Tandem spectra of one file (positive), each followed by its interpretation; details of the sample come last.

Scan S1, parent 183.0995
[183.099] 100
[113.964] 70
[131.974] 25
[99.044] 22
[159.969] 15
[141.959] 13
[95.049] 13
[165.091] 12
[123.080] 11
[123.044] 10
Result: Ion formula probably C6H11N6O+. This scan alone may not settle the call. RT 69 s.

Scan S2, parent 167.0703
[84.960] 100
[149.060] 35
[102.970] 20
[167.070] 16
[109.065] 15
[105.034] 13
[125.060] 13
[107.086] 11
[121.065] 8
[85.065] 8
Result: Ion C9H11O3+, likely [M+H]+ of C9H10O3; structure open. Some main peaks are unassigned, so the spectrum may be mixed. RT 70 s.

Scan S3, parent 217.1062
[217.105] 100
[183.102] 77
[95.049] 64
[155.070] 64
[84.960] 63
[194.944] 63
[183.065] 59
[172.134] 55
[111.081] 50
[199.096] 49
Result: Ion formula probably C10H17O5+. This scan alone may not settle the call. RT 71 s.
Fragment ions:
  95.049: C6H7O+ (C4H10O4 lost)
  111.081: C7H11O+ (C3H6O4 lost)
  155.070: C8H11O3+ (C2H6O2 lost)
  183.065: C9H11O4+ (CH6O lost)
  199.096: C10H15O4+ (H2O lost)
  217.105: C10H17O5+ precursor

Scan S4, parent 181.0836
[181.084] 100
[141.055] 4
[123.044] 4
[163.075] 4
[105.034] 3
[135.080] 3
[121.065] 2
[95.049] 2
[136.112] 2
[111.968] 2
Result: Ion formula probably C8H14NaO3+. RT 71 s.

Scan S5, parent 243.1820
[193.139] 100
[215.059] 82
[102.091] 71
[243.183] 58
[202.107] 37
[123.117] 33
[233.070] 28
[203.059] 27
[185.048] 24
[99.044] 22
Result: Low-mass fragments fit 123.117 C9H15+. No formula scored well. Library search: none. RT 71 s.

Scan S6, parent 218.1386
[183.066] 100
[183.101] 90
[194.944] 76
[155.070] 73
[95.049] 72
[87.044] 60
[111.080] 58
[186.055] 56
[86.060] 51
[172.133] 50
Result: Composition C10H20NO4+; not identified further. RT 72 s.
Fragment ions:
  86.060: C4H8NO+ (C6H12O3 lost)
  87.044: C4H7O2+ (C6H13NO2 lost)
  95.049: C6H7O+ (C4H13NO3 lost)
  111.080: C7H11O+ (C3H9NO3 lost)
  155.070: C8H11O3+ (C2H9NO lost)
  172.133: C9H18NO2+ (CH2O2 lost)
  183.101: C10H15O3+ (H2O + NH3 lost)

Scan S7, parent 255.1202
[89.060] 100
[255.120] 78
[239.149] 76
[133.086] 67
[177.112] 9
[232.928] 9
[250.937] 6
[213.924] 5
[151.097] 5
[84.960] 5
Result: Ion C11H20NaO5+, likely [M+Na]+ of C11H20O5; structure open. This scan alone may not settle the call. RT 72 s.
Fragment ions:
  89.060: C4H9O2+ (C7H11NaO3 lost)
  133.086: C6H13O3+ (C5H7NaO2 lost)
  151.097: C6H15O4+ (C5H5NaO lost)
  177.112: C8H17O4+ (C3H3NaO lost)
  255.120: C11H20NaO5+ precursor

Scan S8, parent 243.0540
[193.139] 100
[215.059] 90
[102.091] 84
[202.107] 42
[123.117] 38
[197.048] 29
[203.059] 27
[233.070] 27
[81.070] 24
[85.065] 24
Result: Losses from the precursor: CO to 215.059, CH2O2 to 197.048. Low-mass fragments fit 81.070 C6H9+. No formula scored well. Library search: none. RT 73 s.

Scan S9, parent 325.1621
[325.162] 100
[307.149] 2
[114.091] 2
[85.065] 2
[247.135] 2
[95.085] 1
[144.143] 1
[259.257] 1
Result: Ion formula probably C15H26NaO6+. This scan alone may not settle the call. RT 73 s.

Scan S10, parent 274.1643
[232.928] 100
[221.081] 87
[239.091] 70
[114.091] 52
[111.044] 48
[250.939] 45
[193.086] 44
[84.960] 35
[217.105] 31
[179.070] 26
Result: Ion formula probably C13H24NO5+. This scan alone may not settle the call. Some main peaks are unassigned, so the spectrum may be mixed. RT 73 s.

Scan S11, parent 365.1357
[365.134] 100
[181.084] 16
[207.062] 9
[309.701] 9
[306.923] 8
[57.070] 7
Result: Ion formula probably C20H22NaO5+. RT 73 s.
Fragment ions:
  57.070: C4H9+
  181.084: C8H14NaO3+ (C12H8O2 lost)
  207.062: C9H12NaO4+ (C11H10O lost)
  365.134: C20H22NaO5+ precursor

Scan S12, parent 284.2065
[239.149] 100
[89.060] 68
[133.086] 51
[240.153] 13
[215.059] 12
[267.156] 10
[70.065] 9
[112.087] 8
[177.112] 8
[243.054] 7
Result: Ion C12H30NO6+, likely [M+NH4]+ of C12H26O6; structure open. This scan alone may not settle the call. RT 73 s.
Candidates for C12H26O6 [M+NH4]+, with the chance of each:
  3,6,9,12,15-Pentaoxaheptadecan-1-ol, CCOCCOCCOCCOCCOCCO 0.25
  something else 0.75
Fragment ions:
  89.060: C4H9O2+ (C8H21NO4 lost)
  133.086: C6H13O3+ (C6H17NO3 lost)
  239.149: C10H23O6+ (C2H7N lost)

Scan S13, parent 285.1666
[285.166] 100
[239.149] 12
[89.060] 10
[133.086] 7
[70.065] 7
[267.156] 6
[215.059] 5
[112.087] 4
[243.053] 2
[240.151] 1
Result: Losses from the precursor: H2O to 267.156. Low-mass fragments fit 89.060 C4H9O2+, 70.065 C4H8N+. Possible markers: 89.060 (polyethylene glycol unit), 70.065 (proline immonium). No formula scored well. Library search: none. RT 74 s.

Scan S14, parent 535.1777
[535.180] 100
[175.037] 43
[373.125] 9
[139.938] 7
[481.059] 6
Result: Ion formula probably C24H32NaO12+. RT 75 s.
Fragment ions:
  175.037: C8H8NaO3+
  373.125: C18H22NaO7+ (C6H10O5 lost)
  535.180: C24H32NaO12+ precursor

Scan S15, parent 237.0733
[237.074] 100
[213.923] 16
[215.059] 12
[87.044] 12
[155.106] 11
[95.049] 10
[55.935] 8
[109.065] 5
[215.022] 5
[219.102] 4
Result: Ion C10H14NaO5+, likely [M+Na]+ of C10H14O5; structure open. RT 75 s.

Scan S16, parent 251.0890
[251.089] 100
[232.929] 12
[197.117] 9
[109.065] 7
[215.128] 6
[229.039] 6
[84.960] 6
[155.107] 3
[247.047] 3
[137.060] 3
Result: Ion C11H16NaO5+, likely [M+Na]+ of C11H16O5; structure open. RT 75 s.

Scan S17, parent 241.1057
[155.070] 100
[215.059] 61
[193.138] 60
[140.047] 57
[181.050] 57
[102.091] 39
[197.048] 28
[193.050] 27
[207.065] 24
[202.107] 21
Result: No formula scored well. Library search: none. RT 76 s.

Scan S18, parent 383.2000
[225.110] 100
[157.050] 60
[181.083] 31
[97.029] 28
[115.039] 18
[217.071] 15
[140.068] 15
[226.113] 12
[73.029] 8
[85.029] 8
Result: Low-mass fragments fit 115.039 C5H7O3+, 85.029 C4H5O2+, 73.029 C3H5O2+. No formula scored well. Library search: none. RT 77 s.

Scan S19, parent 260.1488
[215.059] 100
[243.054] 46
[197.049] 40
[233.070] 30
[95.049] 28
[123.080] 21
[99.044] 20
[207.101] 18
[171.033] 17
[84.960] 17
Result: Ion formula probably C12H22NO5+. This scan alone may not settle the call. Some main peaks are unassigned, so the spectrum may be mixed. RT 77 s.

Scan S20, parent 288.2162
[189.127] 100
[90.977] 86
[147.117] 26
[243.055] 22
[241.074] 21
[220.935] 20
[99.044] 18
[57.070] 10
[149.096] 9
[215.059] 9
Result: Ion formula probably C15H30NO4+. This scan alone may not settle the call. RT 78 s.
Fragment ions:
  57.070: C4H9+
  99.044: C5H7O2+ (C10H23NO2 lost)
  147.117: C11H15+ (C4H15NO4 lost)
  149.096: C10H13O+ (C5H17NO3 lost)
  189.127: C13H17O+ (C2H13NO3 lost)

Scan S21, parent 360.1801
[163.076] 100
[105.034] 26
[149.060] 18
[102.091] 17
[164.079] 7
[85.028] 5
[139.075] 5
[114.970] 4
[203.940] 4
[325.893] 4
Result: [M+NH4]+ of C20H22O5; best candidate, uncertain: Di(propylene glycol) dibenzoate, CC(COCC(C)OC(=O)c1ccccc1)OC(=O)c1ccccc1. RT 78 s.
Candidates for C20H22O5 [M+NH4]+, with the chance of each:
  Di(propylene glycol) dibenzoate, CC(COCC(C)OC(=O)c1ccccc1)OC(=O)c1ccccc1 0.60
  2-(2-benzoyloxypropoxy)propyl benzoate, CC(COC(=O)c1ccccc1)OCC(C)OC(=O)c1ccccc1 0.14
  2-(1-benzoyloxypropan-2-yloxy)propyl benzoate, CC(COC(=O)c1ccccc1)OC(C)COC(=O)c1ccccc1 0.06
  3-(3-benzoyloxypropoxy)propyl benzoate, O=C(OCCCOCCCOC(=O)c1ccccc1)c1ccccc1 0.04
  something else 0.16
Fragment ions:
  85.028: C4H5O2+
  105.034: C7H5O+
  139.075: C8H11O2+
  149.060: C9H9O2+
  163.076: C10H11O2+ (C10H15NO3 lost)

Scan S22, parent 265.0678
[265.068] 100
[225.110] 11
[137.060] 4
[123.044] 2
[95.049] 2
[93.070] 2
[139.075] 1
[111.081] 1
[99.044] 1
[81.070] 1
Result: Ion C11H14NaO6+, likely [M+Na]+ of C11H14O6; structure open. Likely class: Organooxygen compounds. Another ion of the same compound would help confirm this. RT 79 s.
Fragment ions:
  81.070: C6H9+ (C5H5NaO6 lost)
  93.070: C7H9+ (C4H5NaO6 lost)
  95.049: C6H7O+ (C5H7NaO5 lost)
  99.044: C5H7O2+ (C6H7NaO4 lost)
  111.081: C7H11O+ (C4H3NaO5 lost)
  123.044: C7H7O2+ (C4H7NaO4 lost)
  137.060: C8H9O2+ (C3H5NaO4 lost)
  139.075: C8H11O2+ (C3H3NaO4 lost)
  265.068: C11H14NaO6+ precursor

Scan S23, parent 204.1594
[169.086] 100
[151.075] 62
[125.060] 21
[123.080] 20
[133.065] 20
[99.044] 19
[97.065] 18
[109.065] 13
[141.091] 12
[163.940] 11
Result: Ion formula probably C10H22NO3+. Some main peaks are unassigned, so the spectrum may be mixed. RT 79 s.

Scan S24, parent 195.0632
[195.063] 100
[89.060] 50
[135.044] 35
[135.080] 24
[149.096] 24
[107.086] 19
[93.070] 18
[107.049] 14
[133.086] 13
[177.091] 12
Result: Ion formula probably C8H12NaO4+. This scan alone may not settle the call. RT 80 s.
Fragment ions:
  89.060: C4H9O2+ (C4H3NaO2 lost)
  93.070: C7H9+ (CH3NaO4 lost)
  107.049: C7H7O+ (CH5NaO3 lost)
  135.044: C8H7O2+ (H5NaO2 lost)
  195.063: C8H12NaO4+ precursor

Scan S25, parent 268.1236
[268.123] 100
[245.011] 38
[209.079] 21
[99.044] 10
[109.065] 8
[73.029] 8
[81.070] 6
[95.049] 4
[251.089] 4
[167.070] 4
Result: No formula scored well. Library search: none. RT 80 s.

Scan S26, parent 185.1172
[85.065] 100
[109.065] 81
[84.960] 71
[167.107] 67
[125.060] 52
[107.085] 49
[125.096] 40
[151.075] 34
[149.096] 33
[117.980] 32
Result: Ion C10H17O3+, likely [M+H]+ of C10H16O3; structure open. RT 80 s.
Fragment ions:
  85.065: C5H9O+ (C5H8O2 lost)
  107.085: C8H11+ (C2H6O3 lost)
  109.065: C7H9O+ (C3H8O2 lost)
  125.060: C7H9O2+ (C3H8O lost)
  149.096: C10H13O+ (2 H2O lost)
  151.075: C9H11O2+ (CH6O lost)
  167.107: C10H15O2+ (H2O lost)

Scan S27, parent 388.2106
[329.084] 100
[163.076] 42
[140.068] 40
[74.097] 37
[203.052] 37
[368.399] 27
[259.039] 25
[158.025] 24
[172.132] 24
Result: Ion formula probably C22H30NO5+. This scan alone may not settle the call. RT 80 s.

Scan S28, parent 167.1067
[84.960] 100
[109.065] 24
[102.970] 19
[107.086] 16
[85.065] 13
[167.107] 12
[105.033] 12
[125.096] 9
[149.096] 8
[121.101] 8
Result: Ion C10H15O2+, likely [M+H]+ of C10H14O2; structure open. Some main peaks are unassigned, so the spectrum may be mixed. RT 80 s.

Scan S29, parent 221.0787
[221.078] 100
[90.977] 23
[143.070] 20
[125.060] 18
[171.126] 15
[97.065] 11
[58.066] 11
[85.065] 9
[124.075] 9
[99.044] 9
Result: Ion C10H14NaO4+, likely [M+Na]+ of C10H14O4; structure open. This scan alone may not settle the call. RT 81 s.
Candidates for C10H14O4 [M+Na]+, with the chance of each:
  Guaifenesin, COc1ccccc1OCC(O)CO 0.14
  something else 0.86
Fragment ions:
  85.065: C5H9O+ (C5H5NaO3 lost)
  97.065: C6H9O+ (C4H5NaO3 lost)
  99.044: C5H7O2+ (C5H7NaO2 lost)
  125.060: C7H9O2+ (C3H5NaO2 lost)
  143.070: C7H11O3+ (C3H3NaO lost)
  221.078: C10H14NaO4+ precursor

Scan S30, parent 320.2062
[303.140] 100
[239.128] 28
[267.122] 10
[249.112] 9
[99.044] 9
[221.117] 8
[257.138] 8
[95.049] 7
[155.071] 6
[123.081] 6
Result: Ion formula probably C15H30NO6+. This scan alone may not settle the call. Some main peaks are unassigned, so the spectrum may be mixed. RT 82 s.

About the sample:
Source: Homo sapiens
Mass spectrometer: Q Exactive
Method: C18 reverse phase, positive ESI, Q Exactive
Extract: ethanol-water (9:1)
Material: arm skin swab
Time: day 1
Tags: SEED, untargeted metabolomics, fecal
